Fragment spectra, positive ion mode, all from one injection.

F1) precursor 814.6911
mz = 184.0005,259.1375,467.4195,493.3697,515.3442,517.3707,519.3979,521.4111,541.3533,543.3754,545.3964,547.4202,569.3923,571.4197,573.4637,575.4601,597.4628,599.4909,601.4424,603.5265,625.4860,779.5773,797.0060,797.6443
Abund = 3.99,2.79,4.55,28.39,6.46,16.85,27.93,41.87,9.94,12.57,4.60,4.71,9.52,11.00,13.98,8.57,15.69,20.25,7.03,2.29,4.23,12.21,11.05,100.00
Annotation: Best ion formula, uncertain: C51H92NO6+. Much of the strong signal is not assigned to this ion. tR 25.8 min.

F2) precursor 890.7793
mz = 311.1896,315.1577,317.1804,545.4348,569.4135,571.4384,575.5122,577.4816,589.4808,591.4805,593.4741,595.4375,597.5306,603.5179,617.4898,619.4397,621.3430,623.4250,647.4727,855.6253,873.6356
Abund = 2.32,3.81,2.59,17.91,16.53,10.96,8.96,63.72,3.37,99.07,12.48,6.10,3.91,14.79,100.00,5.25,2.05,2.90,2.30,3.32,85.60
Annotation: Best ion formula, uncertain: C55H104NO7+. A better scan would help confirm this. Much of the strong signal is not assigned to this ion. tR 25.8 min.

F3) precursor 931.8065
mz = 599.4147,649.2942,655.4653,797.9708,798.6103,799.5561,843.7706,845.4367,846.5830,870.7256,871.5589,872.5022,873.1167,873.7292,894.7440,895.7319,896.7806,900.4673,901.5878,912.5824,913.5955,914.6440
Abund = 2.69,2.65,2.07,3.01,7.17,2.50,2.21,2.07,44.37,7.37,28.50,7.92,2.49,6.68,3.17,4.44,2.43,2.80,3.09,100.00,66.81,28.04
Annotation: Best ion formula, uncertain: C57H107N2O7+. Another ion of the same compound would help confirm this. tR 25.9 min.

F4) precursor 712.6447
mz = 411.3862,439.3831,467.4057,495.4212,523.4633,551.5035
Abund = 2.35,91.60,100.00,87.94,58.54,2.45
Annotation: Composition C43H86NO6+; not identified further. tR 25.9 min.

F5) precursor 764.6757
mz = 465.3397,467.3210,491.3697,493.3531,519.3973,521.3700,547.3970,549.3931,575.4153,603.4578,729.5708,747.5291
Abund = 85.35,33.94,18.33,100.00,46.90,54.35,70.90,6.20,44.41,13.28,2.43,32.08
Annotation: Best ion formula, uncertain: C47H90NO6+. A better scan would help confirm this. Much of the strong signal is not assigned to this ion. tR 26.0 min.

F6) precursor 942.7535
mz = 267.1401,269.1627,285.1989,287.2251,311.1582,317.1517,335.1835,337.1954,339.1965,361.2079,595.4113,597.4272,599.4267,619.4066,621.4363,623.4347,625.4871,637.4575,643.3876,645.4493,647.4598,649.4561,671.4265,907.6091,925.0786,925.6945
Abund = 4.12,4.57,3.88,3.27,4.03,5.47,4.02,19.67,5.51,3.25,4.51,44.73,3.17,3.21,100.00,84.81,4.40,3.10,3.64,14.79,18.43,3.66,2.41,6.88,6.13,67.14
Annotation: Best ion formula, uncertain: C61H100NO6+. A better scan would help confirm this. tR 26.1 min.

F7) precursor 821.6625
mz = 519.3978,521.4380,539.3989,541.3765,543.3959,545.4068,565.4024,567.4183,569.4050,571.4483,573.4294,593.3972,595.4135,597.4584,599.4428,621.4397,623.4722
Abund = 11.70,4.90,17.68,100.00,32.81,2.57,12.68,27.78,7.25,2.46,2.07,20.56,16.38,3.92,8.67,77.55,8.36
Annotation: Best ion formula, uncertain: C51H90NaO6+. A better scan would help confirm this. Much of the strong signal is not assigned to this ion. tR 26.2 min.

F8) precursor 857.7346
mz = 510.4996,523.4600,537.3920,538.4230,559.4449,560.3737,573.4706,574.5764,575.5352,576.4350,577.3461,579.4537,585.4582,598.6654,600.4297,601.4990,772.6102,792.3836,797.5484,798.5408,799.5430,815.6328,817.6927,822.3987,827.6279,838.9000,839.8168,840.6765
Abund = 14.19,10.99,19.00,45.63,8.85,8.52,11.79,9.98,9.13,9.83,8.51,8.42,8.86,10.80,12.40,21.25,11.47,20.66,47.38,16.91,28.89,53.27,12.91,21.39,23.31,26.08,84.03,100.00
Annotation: Best ion formula, uncertain: C53H97N2O6+. Another ion of the same compound would help confirm this. Much of the strong signal is not assigned to this ion. tR 26.2 min.

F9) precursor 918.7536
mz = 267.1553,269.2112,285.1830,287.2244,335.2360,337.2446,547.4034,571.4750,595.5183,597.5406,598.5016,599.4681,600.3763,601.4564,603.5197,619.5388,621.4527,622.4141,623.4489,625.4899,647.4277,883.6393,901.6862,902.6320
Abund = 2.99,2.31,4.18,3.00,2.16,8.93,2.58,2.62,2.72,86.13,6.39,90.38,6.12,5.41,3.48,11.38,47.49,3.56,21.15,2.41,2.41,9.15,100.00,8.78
ann = -,-,-,-,-,-,-,-,-,C44H69+,-,C38H63O5+,-,-,-,-,C40H61O5+,-,-,-,-,-,-,-
Annotation: Best ion formula, uncertain: C59H100NO6+. Class: Glycerolipids. A better scan would help confirm this. tR 26.2 min.

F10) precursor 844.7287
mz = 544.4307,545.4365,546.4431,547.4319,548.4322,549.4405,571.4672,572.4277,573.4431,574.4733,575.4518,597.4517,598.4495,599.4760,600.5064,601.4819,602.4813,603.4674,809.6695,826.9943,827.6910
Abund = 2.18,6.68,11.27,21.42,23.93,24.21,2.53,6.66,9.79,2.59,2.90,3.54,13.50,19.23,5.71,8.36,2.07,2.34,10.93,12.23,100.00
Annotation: Composition C53H96NO6+; not identified further. The selected precursor is its M+2 isotope peak. tR 26.3 min.

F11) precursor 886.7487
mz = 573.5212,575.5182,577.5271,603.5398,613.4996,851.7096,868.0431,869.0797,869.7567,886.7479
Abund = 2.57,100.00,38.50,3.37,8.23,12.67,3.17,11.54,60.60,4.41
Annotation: Best ion formula, uncertain: C55H100NO7+. A better scan would help confirm this. Much of the strong signal is not assigned to this ion. tR 26.4 min.

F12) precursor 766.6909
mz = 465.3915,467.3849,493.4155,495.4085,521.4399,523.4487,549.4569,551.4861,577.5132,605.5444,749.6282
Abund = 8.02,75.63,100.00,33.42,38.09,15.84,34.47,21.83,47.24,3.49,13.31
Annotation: Composition C47H92NO6+; not identified further. A better scan would help confirm this. tR 26.7 min.

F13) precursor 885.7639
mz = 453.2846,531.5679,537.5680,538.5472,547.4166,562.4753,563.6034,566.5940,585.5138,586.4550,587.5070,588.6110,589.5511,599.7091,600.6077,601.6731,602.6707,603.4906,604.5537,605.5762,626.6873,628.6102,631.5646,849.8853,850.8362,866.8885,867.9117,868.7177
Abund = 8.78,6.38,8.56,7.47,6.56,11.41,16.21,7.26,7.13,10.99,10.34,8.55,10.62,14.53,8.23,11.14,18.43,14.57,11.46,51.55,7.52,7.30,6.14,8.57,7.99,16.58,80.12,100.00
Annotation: Best ion formula, uncertain: C55H101N2O6+. Another ion of the same compound would help confirm this. tR 26.8 min.

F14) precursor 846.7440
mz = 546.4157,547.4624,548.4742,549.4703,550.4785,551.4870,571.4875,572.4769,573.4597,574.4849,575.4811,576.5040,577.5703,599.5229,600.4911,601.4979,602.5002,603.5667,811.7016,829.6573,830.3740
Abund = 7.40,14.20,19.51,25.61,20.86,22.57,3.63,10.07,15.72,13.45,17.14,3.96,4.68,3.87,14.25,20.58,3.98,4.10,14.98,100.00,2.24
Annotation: Composition C53H98NO6+; not identified further. The selected precursor is its M+2 isotope peak. tR 26.8 min.

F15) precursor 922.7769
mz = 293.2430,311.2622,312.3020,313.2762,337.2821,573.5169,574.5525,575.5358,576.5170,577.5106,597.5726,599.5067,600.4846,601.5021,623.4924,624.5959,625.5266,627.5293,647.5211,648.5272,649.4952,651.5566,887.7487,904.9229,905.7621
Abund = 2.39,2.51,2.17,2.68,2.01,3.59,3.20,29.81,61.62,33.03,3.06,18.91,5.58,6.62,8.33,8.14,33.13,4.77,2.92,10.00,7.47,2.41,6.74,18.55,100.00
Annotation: Best ion formula, uncertain: C59H102NO6+. The selected precursor is its M+2 isotope peak. tR 26.9 min.

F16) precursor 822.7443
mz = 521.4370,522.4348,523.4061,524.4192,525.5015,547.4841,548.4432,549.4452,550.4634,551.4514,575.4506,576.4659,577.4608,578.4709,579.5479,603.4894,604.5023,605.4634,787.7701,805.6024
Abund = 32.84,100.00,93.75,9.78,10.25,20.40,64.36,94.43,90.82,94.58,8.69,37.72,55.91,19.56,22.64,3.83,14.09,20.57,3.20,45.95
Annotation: Best ion formula, uncertain: C51H98NO6+. The selected precursor is its M+2 isotope peak. tR 27.1 min.

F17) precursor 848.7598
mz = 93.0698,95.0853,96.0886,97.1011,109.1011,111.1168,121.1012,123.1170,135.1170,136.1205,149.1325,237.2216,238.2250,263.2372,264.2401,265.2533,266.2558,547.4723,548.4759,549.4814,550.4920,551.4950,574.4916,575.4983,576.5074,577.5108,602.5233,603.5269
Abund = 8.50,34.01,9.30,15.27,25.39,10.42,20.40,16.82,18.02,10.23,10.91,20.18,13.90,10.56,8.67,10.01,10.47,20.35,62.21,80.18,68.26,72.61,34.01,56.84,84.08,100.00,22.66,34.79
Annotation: Composition C53H100NO6+; not identified further. The selected precursor is its M+2 isotope peak. tR 27.1 min.

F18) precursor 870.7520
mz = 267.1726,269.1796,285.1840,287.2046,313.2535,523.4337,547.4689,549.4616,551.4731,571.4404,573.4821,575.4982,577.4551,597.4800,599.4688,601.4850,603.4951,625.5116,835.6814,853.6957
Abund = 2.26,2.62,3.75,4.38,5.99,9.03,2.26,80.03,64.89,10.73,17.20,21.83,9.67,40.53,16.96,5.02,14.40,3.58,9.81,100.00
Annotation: Composition C55H100NO6+; not identified further. tR 27.2 min.

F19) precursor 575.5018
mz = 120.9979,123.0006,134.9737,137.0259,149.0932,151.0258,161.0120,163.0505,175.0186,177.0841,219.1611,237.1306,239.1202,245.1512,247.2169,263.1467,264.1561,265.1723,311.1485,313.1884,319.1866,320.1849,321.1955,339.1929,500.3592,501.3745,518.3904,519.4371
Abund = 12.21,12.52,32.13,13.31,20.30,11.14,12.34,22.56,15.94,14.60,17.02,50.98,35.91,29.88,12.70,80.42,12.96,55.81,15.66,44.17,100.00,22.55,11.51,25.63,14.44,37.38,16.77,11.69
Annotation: Composition C37H67O4+; not identified further. A better scan would help confirm this. Much of the strong signal is not assigned to this ion. tR 27.2 min.

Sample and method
MS platform: LTQ Velos ETD
Study design: Plasma lipidomics (LC-MS/MS) of people in a rare undiagnosed disease network, their relatives and a reference population without known metabolic disease. The design supports comparing patient and family samples against reference individuals, with blanks and NIST plasma QCs monitoring data quality.
Run type: pooled QC
Method: LC-MS/MS lipidomics positive mode
Project: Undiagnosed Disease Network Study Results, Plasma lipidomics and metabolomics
